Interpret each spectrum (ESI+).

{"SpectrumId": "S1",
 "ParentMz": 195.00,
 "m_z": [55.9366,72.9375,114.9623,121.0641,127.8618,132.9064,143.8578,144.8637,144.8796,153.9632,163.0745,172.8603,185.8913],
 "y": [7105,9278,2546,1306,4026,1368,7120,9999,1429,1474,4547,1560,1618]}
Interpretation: Reads as inorganic or metal-containing ion. Confidence 0.80. Observed at 1199 s.

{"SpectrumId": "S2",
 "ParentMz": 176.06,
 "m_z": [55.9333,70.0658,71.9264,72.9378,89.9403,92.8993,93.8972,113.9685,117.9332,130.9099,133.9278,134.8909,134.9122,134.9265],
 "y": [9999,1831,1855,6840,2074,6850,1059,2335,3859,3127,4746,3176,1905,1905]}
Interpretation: Reads as inorganic or metal-containing ion. Confidence 0.80. Observed at 1199 s.

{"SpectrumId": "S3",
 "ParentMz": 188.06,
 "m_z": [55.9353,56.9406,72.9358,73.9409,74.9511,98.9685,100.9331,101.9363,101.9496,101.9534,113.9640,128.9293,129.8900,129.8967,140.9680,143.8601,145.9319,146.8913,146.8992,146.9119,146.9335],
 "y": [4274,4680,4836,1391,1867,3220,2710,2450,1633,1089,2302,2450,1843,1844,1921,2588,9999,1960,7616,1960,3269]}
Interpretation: Reads as inorganic or metal-containing ion. This scan alone may not settle the call. Confidence 0.78. Observed at 1200 s.

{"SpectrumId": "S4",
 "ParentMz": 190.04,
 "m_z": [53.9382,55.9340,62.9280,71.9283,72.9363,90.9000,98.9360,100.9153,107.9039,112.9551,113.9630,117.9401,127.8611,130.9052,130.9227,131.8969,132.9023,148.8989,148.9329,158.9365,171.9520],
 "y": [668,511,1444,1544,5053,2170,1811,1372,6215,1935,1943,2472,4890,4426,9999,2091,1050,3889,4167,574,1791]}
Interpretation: Reads as inorganic or metal-containing ion. Confidence 0.80. Observed at 1200 s.

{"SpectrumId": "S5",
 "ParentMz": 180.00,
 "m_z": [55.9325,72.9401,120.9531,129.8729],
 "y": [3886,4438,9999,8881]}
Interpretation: Reads as inorganic or metal-containing ion. This scan alone may not settle the call. Confidence 0.78. Observed at 1198 s.

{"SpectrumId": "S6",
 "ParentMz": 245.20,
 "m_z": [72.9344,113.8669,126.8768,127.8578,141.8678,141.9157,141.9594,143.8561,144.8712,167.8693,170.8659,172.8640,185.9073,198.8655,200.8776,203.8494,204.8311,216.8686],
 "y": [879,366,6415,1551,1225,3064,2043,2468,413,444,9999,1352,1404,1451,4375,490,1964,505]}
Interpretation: Reads as inorganic or metal-containing ion. Confidence 0.80. Observed at 1199 s.

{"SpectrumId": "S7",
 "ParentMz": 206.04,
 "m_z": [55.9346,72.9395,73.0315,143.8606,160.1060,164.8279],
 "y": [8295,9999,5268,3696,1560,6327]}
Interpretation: Reads as inorganic or metal-containing ion. This scan alone may not settle the call. Confidence 0.78. Observed at 1200 s.

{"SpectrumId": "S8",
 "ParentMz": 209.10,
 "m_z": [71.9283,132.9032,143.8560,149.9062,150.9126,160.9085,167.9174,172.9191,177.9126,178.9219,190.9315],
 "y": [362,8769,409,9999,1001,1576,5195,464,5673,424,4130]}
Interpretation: Reads as inorganic or metal-containing ion. Confidence 0.80. Observed at 1199 s.

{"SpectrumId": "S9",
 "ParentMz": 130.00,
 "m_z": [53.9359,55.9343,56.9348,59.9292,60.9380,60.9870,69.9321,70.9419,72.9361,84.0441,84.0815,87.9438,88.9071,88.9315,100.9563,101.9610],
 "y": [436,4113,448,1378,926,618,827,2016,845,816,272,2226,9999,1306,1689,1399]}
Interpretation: Reads as inorganic or metal-containing ion. Confidence 0.80. Observed at 1198 s.

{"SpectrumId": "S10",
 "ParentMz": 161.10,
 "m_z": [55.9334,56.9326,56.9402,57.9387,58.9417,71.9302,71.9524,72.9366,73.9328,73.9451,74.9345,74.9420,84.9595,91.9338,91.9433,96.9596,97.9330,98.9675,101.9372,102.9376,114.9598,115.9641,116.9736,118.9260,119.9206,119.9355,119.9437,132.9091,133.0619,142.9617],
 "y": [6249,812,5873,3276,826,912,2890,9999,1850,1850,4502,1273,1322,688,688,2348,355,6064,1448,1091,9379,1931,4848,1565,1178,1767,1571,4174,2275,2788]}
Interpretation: Reads as inorganic or metal-containing ion. Confidence 0.80. Observed at 1198 s.

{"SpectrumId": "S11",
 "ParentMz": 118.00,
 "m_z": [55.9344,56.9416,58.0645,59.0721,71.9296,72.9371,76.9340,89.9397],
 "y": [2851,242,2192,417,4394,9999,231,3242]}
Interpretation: Reads as inorganic or metal-containing ion. Confidence 0.80. Observed at 1198 s.

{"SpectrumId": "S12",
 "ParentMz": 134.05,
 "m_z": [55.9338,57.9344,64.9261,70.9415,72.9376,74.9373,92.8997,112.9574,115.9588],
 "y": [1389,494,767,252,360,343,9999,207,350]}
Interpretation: Reads as inorganic or metal-containing ion. Confidence 0.80. Observed at 1200 s.

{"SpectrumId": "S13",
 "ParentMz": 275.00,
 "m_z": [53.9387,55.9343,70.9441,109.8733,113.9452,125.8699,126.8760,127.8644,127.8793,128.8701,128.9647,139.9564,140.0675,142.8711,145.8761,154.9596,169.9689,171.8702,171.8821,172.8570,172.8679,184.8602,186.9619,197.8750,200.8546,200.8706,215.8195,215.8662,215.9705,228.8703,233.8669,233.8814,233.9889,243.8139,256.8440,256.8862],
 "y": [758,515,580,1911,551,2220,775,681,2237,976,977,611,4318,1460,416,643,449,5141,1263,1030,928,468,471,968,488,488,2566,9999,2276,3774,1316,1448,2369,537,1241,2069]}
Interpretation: Reads as inorganic or metal-containing ion. This scan alone may not settle the call. Confidence 0.78. Observed at 1199 s.

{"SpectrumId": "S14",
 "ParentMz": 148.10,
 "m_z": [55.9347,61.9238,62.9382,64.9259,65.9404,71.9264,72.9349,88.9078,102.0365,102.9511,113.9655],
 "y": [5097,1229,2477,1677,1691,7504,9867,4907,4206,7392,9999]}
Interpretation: Reads as inorganic or metal-containing ion. This scan alone may not settle the call. Confidence 0.78. Observed at 1200 s.

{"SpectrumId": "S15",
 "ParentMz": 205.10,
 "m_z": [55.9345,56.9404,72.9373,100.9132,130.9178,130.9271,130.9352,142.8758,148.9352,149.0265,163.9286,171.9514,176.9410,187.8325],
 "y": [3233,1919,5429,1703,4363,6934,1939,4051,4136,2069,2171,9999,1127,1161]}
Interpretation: Reads as inorganic or metal-containing ion. This scan alone may not settle the call. Confidence 0.78. Observed at 1198 s.

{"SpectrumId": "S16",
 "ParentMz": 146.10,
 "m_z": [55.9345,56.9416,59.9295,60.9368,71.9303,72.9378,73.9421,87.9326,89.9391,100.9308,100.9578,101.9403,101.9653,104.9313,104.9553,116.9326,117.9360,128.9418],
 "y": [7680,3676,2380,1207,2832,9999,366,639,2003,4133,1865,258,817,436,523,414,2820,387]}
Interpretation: Reads as inorganic or metal-containing ion. Confidence 0.80. Observed at 1198 s.

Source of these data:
Source: Mus musculus
Acquired on: ABI Sciex 5600 TripleTOF
Preparation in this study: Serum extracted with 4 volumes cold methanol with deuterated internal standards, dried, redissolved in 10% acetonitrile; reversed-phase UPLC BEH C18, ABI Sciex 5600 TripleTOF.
Sample: treatment: none (chow diet); material: serum; genotype: Ahr knockout (Ahr-/-); chromatography: Reversed phase; ACQUITY UPLC BEH C18 (100 x 2.1mm,1.7um)
Title: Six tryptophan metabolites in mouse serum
